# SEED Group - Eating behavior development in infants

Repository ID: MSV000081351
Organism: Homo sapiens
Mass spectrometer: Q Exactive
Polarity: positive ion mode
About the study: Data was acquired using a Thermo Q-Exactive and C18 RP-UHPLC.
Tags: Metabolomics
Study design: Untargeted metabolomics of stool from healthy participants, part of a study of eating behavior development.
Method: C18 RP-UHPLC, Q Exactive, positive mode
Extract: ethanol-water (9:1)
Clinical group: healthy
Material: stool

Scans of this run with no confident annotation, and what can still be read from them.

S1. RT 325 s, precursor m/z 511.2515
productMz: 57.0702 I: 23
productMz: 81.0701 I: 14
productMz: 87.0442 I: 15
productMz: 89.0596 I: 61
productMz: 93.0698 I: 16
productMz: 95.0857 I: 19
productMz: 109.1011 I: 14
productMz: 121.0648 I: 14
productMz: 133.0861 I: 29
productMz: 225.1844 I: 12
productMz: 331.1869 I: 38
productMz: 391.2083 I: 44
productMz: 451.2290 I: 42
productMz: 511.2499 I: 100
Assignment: Losses from the precursor: C6H12O6 to 331.1869. Likely formula C24H40O10 ([M+Na]+, ion C24H40NaO10+). A better scan would help confirm this. Confidence 0.71.

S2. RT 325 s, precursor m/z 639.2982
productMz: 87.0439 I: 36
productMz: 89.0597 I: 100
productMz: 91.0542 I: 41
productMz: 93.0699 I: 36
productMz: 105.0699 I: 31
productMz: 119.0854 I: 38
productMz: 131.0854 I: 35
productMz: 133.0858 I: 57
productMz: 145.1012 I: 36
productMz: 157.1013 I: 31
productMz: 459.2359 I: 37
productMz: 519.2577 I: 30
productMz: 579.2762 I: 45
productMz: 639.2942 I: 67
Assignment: Losses from the precursor: C2H4O2 to 579.2762, C6H12O6 to 459.2359. By mass alone: 119.0854 C9H11+, 91.0542 C7H7+, 89.0597 C4H9O2+. Ranked ion formulas (unconfirmed): C27H52KO14+ 0.28. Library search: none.

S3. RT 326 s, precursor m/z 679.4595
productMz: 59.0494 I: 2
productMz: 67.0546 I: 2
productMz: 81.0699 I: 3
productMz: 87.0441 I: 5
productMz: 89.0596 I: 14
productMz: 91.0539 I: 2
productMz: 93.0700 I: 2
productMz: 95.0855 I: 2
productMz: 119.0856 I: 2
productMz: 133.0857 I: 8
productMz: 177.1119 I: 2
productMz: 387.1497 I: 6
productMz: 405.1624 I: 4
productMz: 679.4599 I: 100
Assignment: Likely PPG (11), CC(O)COC(C)COC(C)COC(C)COC(C)COC(C)COC(C)COC(C)COC(C)COC(C)COC(C)CO (C33H68O12, [M+Na]+). Likely class: Organooxygen compounds. This ion alone may not settle the call. Confidence 0.76.
